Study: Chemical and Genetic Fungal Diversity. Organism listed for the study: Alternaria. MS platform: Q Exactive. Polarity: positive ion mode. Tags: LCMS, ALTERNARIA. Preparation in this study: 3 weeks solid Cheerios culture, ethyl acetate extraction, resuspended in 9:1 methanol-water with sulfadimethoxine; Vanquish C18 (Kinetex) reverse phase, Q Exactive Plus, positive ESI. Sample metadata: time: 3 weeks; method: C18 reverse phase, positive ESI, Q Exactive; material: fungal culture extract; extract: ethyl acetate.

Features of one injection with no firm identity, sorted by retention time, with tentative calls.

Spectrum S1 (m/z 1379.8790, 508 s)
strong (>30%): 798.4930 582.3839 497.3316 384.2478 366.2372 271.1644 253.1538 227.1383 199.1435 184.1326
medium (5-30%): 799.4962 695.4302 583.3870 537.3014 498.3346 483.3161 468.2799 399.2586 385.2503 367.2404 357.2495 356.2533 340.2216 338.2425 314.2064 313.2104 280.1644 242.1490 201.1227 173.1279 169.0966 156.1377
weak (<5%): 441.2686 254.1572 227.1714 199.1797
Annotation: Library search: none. No confident formula. Small ions: 173.1279 C8H17N2O2+, 169.0966 C8H13N2O2+, 156.1377 C9H18NO+.

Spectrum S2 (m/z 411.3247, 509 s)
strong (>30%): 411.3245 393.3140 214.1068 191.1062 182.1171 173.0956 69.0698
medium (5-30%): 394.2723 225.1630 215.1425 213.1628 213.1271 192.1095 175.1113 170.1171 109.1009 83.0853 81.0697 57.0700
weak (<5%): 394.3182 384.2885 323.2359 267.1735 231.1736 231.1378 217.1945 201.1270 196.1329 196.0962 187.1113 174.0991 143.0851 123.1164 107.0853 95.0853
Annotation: Tentatively CC(C)C(C)C=CC(C)C1CCC2C3=C(CCC21C)C1(C)CCC(O)CC1=CC3=O or a related isomer (C28H42O2, [M+H]+).
Fragment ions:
  57.0700 = C4H9+
  69.0698 = C5H9+
  81.0697 = C6H9+
  83.0853 = C6H11+
  95.0853 = C7H11+
  107.0853 = C8H11+
  109.1009 = C8H13+
  143.0851 = C11H11+
  173.0956 = C12H13O+
  175.1113 = C12H15O+
  191.1062 = C12H15O2+
  213.1271 = C15H17O+
  213.1628 = C16H21+
  215.1425 = C15H19O+
  225.1630 = C17H21+
  231.1736 = C16H23O+
  393.3140 = C28H41O+
  411.3245 = precursor
Structure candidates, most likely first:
  CC(C)C(C)C=CC(C)C1CCC2C3=C(CCC21C)C1(C)CCC(O)CC1=CC3=O as [M+H]+ (0.36)
  Ergosterol peroxide, CC(C)C(C)C=CC(C)C1CCC2C1(C)CCC1C23C=CC2(CC(O)CCC12C)OO3 as [M+H-H2O]+ (0.05)
  none of these (0.59)

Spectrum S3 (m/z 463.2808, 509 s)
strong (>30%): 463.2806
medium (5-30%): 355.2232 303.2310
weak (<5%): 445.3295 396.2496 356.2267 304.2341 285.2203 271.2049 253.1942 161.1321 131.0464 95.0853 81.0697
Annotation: C28H40NaO4+; most likely C28H40O4 as [M+Na]+. No structure assigned.
Fragment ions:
  131.0464 = C7H8NaO+
  161.1321 = C12H17+
  253.1942 = C19H25+
  271.2049 = C19H27O+
  285.2203 = C20H29O+
  303.2310 = C20H31O2+
  355.2232 = C21H32NaO3+
  463.2806 = precursor
Structure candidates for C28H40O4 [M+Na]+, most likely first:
  Jiangxienone, CC(C)C(C)C=CC(C)C1CCC2C(=CC(=O)OC3(C)CCC=CC3=O)C(=O)CCC21C (0.43)
  none of these (0.57)

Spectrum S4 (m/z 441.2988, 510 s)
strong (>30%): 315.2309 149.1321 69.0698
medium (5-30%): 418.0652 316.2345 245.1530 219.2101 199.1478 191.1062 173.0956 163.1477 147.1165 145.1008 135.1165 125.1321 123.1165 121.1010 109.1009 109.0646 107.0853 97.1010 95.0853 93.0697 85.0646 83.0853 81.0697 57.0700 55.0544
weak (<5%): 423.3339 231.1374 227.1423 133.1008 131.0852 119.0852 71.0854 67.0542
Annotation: C28H41O4+; most likely C28H40O4 as [M+H]+. No structure assigned.
Fragment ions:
  55.0544 = C4H7+
  57.0700 = C4H9+
  67.0542 = C5H7+
  69.0698 = C5H9+
  71.0854 = C5H11+
  81.0697 = C6H9+
  83.0853 = C6H11+
  85.0646 = C5H9O+
  93.0697 = C7H9+
  95.0853 = C7H11+
  97.1010 = C7H13+
  107.0853 = C8H11+
  109.0646 = C7H9O+
  109.1009 = C8H13+
  119.0852 = C9H11+
  121.1010 = C9H13+
  123.1165 = C9H15+
  125.1321 = C9H17+
  131.0852 = C10H11+
  133.1008 = C10H13+
  135.1165 = C10H15+
  145.1008 = C11H13+
  147.1165 = C11H15+
  149.1321 = C11H17+
  163.1477 = C12H19+
  173.0956 = C12H13O+
  191.1062 = C12H15O2+
  199.1478 = C15H19+
  219.2101 = C16H27+
  227.1423 = C16H19O+
  231.1374 = C15H19O2+
  245.1530 = C16H21O2+
  315.2309 = C21H31O2+
Structure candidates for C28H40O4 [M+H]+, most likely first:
  Jiangxienone, CC(C)C(C)C=CC(C)C1CCC2C(=CC(=O)OC3(C)CCC=CC3=O)C(=O)CCC21C (0.17)
  none of these (0.83)

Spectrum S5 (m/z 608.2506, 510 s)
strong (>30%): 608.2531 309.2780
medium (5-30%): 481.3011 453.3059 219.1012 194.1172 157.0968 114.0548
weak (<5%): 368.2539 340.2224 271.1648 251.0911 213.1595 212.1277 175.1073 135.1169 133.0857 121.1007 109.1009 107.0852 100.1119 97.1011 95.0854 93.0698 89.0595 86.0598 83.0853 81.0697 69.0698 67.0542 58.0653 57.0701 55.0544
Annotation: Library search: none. No confident formula. Small ions: 157.0968 C7H13N2O2+, 133.0857 C6H13O3+, 114.0548 C5H8NO2+, 109.1009 C8H13+, 100.1119 C6H14N+, 95.0854 C7H11+, 89.0595 C4H9O2+, 81.0697 C6H9+, 69.0698 C5H9+, 67.0542 C5H7+, 58.0653 C3H8N+.

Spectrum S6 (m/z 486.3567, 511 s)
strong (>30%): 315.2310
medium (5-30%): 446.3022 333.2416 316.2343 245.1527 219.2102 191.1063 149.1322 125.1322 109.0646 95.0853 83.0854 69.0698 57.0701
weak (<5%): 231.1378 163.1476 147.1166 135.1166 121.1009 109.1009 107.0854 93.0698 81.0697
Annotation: Tentative composition C30H48NO4+. This ion alone may not settle the call.
Fragment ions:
  57.0701 = C4H9+
  69.0698 = C5H9+
  81.0697 = C6H9+
  83.0854 = C6H11+
  93.0698 = C7H9+
  95.0853 = C7H11+
  107.0854 = C8H11+
  109.0646 = C7H9O+
  125.1322 = C9H17+
  149.1322 = C11H17+
  163.1476 = C12H19+
  191.1063 = C12H15O2+
  219.2102 = C16H27+
  245.1527 = C16H21O2+
  315.2310 = C21H31O2+
  333.2416 = C21H33O3+

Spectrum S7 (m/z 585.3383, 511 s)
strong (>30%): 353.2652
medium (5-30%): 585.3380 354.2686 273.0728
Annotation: Tentative composition C32H50NaO8+.
Fragment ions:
  273.0728 = C13H14NaO5+
  353.2652 = C19H38NaO4+
  585.3380 = precursor

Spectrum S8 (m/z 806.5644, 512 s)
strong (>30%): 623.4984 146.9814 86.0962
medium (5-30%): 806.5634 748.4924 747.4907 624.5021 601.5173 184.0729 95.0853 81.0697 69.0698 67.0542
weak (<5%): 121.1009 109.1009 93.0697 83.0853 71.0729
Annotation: C44H82NNaO8P+; most likely C44H82NO8P as [M+Na]+. No structure assigned. Likely class: Glycerophospholipids.
Fragment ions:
  67.0542 = C5H7+
  69.0698 = C5H9+
  81.0697 = C6H9+
  83.0853 = C6H11+
  86.0962 = C5H12N+
  95.0853 = C7H11+
  109.1009 = C8H13+
  146.9814 = C2H5NaO4P+
  747.4907 = C41H73NaO8P+
  806.5634 = precursor

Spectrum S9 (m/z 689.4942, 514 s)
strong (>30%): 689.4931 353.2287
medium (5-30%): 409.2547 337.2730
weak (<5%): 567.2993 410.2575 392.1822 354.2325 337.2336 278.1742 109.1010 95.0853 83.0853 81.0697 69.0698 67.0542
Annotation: Tentative composition C39H70NaO8+. This ion alone may not settle the call.
Fragment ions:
  67.0542 = C5H7+
  69.0698 = C5H9+
  81.0697 = C6H9+
  83.0853 = C6H11+
  95.0853 = C7H11+
  109.1010 = C8H13+
  337.2336 = C18H34NaO4+
  337.2730 = C21H37O3+
  353.2287 = C18H34NaO5+
  409.2547 = C21H38NaO6+
  689.4931 = precursor

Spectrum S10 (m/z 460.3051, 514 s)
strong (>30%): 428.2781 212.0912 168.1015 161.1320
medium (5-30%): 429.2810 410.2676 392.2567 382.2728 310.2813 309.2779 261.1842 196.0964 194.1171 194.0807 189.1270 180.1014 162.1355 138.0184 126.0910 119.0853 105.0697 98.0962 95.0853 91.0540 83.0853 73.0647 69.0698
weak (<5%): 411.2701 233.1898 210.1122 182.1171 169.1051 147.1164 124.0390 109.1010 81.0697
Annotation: C27H42NO5+; most likely C27H41NO5 as [M+H]+. No structure assigned.
Fragment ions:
  69.0698 = C5H9+
  73.0647 = C4H9O+
  81.0697 = C6H9+
  83.0853 = C6H11+
  91.0540 = C7H7+
  95.0853 = C7H11+
  98.0962 = C6H12N+
  105.0697 = C8H9+
  109.1010 = C8H13+
  119.0853 = C9H11+
  124.0390 = C6H6NO2+
  126.0910 = C7H12NO+
  138.0184 = C6H4NO3+
  161.1320 = C12H17+
  168.1015 = C9H14NO2+
  180.1014 = C10H14NO2+
  182.1171 = C10H16NO2+
  189.1270 = C13H17O+
  194.0807 = C10H12NO3+
  194.1171 = C11H16NO2+
  196.0964 = C10H14NO3+
  212.0912 = C10H14NO4+
  261.1842 = C17H25O2+
  309.2779 = C20H37O2+
  382.2728 = C25H36NO2+
  392.2567 = C26H34NO2+
  410.2676 = C26H36NO3+
  428.2781 = C26H38NO4+

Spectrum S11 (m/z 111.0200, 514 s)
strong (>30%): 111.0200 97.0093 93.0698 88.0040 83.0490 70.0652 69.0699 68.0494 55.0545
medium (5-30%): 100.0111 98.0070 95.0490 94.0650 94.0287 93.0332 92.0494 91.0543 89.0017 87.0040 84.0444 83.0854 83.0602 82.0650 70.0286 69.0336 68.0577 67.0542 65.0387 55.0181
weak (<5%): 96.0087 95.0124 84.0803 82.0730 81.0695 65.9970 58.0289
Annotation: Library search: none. No confident formula. Small ions: 55.0181 C3H3O+.

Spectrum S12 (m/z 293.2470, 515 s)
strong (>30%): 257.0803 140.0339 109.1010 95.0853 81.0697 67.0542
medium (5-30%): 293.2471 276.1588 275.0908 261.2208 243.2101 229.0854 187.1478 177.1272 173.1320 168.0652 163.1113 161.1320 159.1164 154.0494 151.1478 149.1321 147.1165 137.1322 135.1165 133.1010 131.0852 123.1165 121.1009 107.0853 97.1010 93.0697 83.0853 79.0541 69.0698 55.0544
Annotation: Tentatively the lipid FA 18:3 methyl ester (C19H32O2, [M+H]+).
Fragment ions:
  55.0544 = C4H7+
  67.0542 = C5H7+
  69.0698 = C5H9+
  79.0541 = C6H7+
  81.0697 = C6H9+
  83.0853 = C6H11+
  93.0697 = C7H9+
  95.0853 = C7H11+
  97.1010 = C7H13+
  107.0853 = C8H11+
  109.1010 = C8H13+
  121.1009 = C9H13+
  123.1165 = C9H15+
  131.0852 = C10H11+
  133.1010 = C10H13+
  135.1165 = C10H15+
  137.1322 = C10H17+
  147.1165 = C11H15+
  149.1321 = C11H17+
  151.1478 = C11H19+
  159.1164 = C12H15+
  161.1320 = C12H17+
  163.1113 = C11H15O+
  177.1272 = C12H17O+
  243.2101 = C18H27+
  261.2208 = C18H29O+
  293.2471 = precursor

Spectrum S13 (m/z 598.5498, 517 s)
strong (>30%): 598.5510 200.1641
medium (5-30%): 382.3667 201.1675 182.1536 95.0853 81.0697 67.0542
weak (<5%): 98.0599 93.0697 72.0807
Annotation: Tentative composition C35H72N3O4+.
Fragment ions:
  67.0542 = C5H7+
  81.0697 = C6H9+
  95.0853 = C7H11+
  182.1536 = C11H20NO+
  200.1641 = C11H22NO2+
  382.3667 = C24H48NO2+
  598.5510 = precursor

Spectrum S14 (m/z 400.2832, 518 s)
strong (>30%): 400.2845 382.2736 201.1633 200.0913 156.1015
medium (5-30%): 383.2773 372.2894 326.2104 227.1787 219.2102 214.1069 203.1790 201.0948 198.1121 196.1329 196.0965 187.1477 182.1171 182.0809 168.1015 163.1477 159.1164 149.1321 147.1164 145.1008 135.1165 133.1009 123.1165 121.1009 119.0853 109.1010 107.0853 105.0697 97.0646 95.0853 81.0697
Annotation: C25H38NO3+; most likely C25H37NO3 as [M+H]+. No structure assigned.
Fragment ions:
  81.0697 = C6H9+
  95.0853 = C7H11+
  97.0646 = C6H9O+
  105.0697 = C8H9+
  107.0853 = C8H11+
  109.1010 = C8H13+
  119.0853 = C9H11+
  121.1009 = C9H13+
  123.1165 = C9H15+
  133.1009 = C10H13+
  135.1165 = C10H15+
  145.1008 = C11H13+
  147.1164 = C11H15+
  149.1321 = C11H17+
  156.1015 = C8H14NO2+
  159.1164 = C12H15+
  163.1477 = C12H19+
  168.1015 = C9H14NO2+
  182.0809 = C9H12NO3+
  182.1171 = C10H16NO2+
  187.1477 = C14H19+
  196.0965 = C10H14NO3+
  196.1329 = C11H18NO2+
  198.1121 = C10H16NO3+
  201.1633 = C15H21+
  203.1790 = C15H23+
  219.2102 = C16H27+
  227.1787 = C17H23+
  326.2104 = C21H28NO2+
  372.2894 = C24H38NO2+
  382.2736 = C25H36NO2+
  400.2845 = precursor
Structure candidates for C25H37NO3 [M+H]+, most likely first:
  CC=C(C)C1C(C)=CC2CCCC(C)C2C1C(=O)C1=C(O)C(C(C)C)N(C)C1=O (0.42)
  CC=C(C)C1C(C)=CC2CCCC(C)C2C1C(O)=C1C(=O)NC(C(C)CC)C1=O (in silico) (0.04)
  none of these (0.54)

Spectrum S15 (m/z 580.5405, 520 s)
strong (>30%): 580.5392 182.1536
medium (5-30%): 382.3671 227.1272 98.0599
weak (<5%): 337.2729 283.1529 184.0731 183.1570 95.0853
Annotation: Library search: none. Tentative formulas, best first: C35H70N3O3+, score 0.67. The first would be C35H69N3O3 as [M+H]+. If C35H70N3O3+: peaks explained: 382.3671 C24H48NO2+, 337.2729 C21H37O3+, 182.1536 C11H20NO+, 98.0599 C5H8NO+.

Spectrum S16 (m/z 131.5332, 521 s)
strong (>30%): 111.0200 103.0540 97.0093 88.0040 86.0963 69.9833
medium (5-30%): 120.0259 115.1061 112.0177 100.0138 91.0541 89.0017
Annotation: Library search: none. No confident formula.
